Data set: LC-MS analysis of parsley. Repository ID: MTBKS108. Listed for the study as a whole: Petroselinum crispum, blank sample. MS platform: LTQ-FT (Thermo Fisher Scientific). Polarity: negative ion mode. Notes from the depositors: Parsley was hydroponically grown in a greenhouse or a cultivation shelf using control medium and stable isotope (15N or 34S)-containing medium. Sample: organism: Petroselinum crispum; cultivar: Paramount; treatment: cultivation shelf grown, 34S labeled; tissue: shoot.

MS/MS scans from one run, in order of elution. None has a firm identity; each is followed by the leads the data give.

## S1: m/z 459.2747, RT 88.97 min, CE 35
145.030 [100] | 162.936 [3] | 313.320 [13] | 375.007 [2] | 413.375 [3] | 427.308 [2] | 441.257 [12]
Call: Tentative composition C27H39O6-.
Peak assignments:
  145.030 C9H5O2-

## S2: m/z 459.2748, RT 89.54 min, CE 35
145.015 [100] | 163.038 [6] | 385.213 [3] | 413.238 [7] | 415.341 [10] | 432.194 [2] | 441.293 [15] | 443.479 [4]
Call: Candidate ion formulas, none certain: C27H39O6- 0.23. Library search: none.

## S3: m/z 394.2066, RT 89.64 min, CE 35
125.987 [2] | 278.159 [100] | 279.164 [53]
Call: Candidate ion formulas, none certain: C21H32NO4S- 0.37. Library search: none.

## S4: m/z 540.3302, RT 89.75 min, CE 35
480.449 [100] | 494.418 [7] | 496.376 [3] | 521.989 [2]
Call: Tentative composition C25H51NO9P-. Some main peaks are unassigned, so the spectrum may be mixed.

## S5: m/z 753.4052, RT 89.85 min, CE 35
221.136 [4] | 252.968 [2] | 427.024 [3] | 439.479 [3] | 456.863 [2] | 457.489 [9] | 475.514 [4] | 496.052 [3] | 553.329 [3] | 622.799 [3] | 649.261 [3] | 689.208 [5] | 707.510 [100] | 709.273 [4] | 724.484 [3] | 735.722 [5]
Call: Tentative composition C39H61O14-. Some main peaks are unassigned, so the spectrum may be mixed.

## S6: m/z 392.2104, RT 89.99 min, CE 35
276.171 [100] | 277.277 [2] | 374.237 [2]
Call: Candidate ion formulas, none certain: C20H31N3O3P- 0.46; C21H31ClN3O2- 0.15. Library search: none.

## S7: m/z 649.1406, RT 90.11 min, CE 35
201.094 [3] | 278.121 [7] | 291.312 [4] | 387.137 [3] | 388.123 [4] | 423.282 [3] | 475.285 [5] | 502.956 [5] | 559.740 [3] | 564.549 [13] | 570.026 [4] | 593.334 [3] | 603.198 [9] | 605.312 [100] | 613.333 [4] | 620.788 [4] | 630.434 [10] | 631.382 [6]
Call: Tentative composition C29H29O17-. Some main peaks are unassigned, so the spectrum may be mixed.

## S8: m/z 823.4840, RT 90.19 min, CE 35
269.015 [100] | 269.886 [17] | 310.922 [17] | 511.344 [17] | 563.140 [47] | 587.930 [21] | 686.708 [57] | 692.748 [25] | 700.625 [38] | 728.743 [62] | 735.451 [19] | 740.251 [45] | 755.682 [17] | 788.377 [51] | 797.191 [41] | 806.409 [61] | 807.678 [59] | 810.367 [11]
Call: Tentative composition C44H71O14-. Some main peaks are unassigned, so the spectrum may be mixed.

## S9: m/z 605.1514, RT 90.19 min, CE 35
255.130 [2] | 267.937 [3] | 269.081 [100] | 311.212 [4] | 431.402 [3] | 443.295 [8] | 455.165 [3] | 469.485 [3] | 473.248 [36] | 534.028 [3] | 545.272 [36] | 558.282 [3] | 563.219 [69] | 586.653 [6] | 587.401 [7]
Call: Tentative composition C28H29O15-. Some main peaks are unassigned, so the spectrum may be mixed.

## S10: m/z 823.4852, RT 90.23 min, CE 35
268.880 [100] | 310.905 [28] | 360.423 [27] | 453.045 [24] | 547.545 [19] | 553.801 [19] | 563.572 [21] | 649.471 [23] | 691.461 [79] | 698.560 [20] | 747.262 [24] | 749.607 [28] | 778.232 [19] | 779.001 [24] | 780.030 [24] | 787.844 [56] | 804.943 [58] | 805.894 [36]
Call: Tentative composition C44H71O14-. Some main peaks are unassigned, so the spectrum may be mixed.

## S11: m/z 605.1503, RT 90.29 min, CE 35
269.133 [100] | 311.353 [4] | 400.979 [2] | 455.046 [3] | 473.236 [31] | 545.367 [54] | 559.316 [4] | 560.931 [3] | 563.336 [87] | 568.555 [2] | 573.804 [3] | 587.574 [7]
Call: Tentative composition C28H29O15-. Some main peaks are unassigned, so the spectrum may be mixed.

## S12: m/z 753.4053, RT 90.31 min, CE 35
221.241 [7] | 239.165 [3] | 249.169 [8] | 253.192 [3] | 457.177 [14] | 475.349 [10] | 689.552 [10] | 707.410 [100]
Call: Candidate ion formulas, none certain: C33H62N4O13P- 0.26. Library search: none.

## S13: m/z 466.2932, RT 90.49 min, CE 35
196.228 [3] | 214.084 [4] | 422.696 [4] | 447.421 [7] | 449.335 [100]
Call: Tentative composition C22H45NO7P-. Some main peaks are unassigned, so the spectrum may be mixed.

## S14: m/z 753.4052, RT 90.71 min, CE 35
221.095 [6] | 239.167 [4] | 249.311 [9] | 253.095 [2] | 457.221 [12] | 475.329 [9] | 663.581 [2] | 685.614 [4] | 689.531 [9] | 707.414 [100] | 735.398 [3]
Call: Candidate ion formulas, none certain: C33H62N4O13P- 0.29. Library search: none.

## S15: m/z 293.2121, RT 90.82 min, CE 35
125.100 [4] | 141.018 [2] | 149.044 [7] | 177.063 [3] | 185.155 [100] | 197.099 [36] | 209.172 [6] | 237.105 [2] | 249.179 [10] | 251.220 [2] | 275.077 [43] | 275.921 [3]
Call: Tentative composition C18H29O3-.
Peak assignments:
  185.155 C11H21O2-
